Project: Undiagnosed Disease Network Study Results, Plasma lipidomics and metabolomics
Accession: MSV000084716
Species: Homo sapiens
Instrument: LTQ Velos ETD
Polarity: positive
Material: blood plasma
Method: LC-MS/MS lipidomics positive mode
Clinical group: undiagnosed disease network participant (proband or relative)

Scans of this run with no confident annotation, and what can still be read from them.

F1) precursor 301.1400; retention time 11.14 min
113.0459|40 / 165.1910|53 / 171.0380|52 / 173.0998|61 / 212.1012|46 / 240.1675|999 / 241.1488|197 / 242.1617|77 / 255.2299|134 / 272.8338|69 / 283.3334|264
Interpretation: Ion formula probably C16H22NaO4+. This scan alone may not settle the call. Some main peaks are unassigned, so the spectrum may be mixed.

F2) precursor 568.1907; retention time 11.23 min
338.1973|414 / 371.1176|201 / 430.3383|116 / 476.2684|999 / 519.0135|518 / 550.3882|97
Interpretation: Reads as siloxane background ion. This scan alone may not settle the call. (p = 0.93)

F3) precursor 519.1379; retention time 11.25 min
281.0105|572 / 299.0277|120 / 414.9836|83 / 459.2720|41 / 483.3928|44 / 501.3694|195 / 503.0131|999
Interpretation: Reads as siloxane background ion. This scan alone may not settle the call. (p = 0.93)

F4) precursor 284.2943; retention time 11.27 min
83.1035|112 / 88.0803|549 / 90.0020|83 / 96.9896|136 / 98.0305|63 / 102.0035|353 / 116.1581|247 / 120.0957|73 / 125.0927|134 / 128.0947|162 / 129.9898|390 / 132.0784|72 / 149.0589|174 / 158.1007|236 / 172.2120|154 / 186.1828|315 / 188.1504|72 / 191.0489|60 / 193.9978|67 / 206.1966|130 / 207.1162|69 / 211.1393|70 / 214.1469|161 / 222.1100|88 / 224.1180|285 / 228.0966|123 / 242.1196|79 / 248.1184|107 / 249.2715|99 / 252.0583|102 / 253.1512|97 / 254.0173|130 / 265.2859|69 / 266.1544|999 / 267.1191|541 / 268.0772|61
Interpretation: Ion formula probably C18H38NO+. Some main peaks are unassigned, so the spectrum may be mixed.

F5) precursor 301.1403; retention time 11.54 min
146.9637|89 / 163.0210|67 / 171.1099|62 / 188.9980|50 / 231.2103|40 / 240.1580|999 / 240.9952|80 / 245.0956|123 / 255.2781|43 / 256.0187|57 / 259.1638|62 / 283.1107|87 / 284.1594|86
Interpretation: The ion is C16H22NaO4+. This scan alone may not settle the call. Some main peaks are unassigned, so the spectrum may be mixed.

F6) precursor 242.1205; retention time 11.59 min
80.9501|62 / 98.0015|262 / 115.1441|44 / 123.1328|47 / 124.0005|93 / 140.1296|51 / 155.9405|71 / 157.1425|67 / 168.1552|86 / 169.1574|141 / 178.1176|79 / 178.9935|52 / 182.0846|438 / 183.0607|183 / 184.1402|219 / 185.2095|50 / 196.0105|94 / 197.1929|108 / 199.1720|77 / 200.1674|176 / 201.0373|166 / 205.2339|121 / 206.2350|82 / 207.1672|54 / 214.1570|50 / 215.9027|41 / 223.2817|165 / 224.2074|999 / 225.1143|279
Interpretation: Ion formula probably C12H20NO2S+. This scan alone may not settle the call. Some main peaks are unassigned, so the spectrum may be mixed.

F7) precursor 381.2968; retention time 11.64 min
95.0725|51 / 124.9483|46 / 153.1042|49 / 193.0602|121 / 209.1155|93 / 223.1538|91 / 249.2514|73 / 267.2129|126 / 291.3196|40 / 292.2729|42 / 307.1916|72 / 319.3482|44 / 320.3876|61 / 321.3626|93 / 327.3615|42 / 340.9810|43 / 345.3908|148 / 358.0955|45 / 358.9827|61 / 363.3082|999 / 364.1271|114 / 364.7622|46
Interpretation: Ion formula probably C21H42NaO4+. This scan alone may not settle the call. Some main peaks are unassigned, so the spectrum may be mixed.

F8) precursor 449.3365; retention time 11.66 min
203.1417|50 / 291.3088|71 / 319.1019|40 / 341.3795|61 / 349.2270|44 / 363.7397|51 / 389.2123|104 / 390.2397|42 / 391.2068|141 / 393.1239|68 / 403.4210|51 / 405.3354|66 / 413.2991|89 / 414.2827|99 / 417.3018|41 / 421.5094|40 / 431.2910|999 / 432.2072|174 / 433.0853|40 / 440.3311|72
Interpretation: Ion formula probably C26H45N2O4+. This scan alone may not settle the call. Some main peaks are unassigned, so the spectrum may be mixed.

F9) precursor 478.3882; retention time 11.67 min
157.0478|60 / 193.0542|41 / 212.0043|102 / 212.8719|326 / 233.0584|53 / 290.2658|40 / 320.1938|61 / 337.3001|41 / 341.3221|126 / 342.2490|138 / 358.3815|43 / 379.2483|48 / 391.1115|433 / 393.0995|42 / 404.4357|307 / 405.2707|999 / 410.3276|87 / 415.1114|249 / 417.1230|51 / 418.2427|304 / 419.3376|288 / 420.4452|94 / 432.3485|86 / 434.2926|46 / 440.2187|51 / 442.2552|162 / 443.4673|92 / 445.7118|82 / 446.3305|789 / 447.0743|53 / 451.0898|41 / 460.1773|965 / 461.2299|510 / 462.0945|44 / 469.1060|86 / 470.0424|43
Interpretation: Ion formula probably C29H52NO4+. Some main peaks are unassigned, so the spectrum may be mixed.

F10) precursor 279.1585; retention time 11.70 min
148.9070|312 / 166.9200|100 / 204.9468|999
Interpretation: Ion formula probably C16H23O4+. Some main peaks are unassigned, so the spectrum may be mixed.

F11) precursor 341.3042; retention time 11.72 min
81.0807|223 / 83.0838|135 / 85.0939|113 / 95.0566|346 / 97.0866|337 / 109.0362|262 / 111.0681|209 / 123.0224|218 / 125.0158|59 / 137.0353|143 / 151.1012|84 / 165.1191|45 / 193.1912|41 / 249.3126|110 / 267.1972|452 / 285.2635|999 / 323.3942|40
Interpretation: The ion is C21H41O3+. This scan alone may not settle the call. Some main peaks are unassigned, so the spectrum may be mixed.

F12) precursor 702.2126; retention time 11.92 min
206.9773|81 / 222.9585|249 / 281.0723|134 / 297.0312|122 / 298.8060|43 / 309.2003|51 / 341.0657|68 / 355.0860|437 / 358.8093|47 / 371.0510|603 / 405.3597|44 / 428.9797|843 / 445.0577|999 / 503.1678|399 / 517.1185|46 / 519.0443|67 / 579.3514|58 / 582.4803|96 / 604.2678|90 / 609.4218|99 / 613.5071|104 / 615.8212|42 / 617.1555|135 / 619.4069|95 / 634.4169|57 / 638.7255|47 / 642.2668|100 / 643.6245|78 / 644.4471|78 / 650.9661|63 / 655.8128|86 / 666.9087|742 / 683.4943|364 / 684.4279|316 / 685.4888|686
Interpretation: Reads as siloxane background ion. This scan alone may not settle the call. (p = 0.93)

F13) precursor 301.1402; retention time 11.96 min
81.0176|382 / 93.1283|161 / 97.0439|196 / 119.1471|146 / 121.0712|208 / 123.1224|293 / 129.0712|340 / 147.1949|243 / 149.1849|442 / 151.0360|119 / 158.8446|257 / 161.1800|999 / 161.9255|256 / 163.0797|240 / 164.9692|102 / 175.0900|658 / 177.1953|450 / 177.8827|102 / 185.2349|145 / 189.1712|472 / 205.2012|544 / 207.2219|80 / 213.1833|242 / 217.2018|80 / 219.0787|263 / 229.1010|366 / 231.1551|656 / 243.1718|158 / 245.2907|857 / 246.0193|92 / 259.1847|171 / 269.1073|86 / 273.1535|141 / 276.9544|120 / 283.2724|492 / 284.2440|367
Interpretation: Ion formula probably C16H22NaO4+. Some main peaks are unassigned, so the spectrum may be mixed.

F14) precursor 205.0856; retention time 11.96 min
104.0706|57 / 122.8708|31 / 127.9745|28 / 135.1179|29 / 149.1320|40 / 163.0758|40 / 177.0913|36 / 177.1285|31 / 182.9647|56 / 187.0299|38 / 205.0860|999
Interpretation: Ion formula probably C12H13O3+. This scan alone may not settle the call.

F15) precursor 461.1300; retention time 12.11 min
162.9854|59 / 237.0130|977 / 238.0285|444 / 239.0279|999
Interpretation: Candidate ion formulas, none certain: C20H21N4O9+ 0.08. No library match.

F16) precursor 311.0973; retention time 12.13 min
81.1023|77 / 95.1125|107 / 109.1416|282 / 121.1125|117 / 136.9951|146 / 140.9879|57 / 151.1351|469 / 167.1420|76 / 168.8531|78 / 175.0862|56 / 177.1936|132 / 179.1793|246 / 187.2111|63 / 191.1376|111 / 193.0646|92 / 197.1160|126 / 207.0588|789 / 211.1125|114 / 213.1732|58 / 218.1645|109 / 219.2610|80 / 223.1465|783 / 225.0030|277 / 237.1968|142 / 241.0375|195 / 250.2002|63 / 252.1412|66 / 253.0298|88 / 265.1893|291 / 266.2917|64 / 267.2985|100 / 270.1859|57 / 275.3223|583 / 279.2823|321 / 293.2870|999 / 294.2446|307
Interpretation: Reads as siloxane background ion. This scan alone may not settle the call. (p = 0.93)
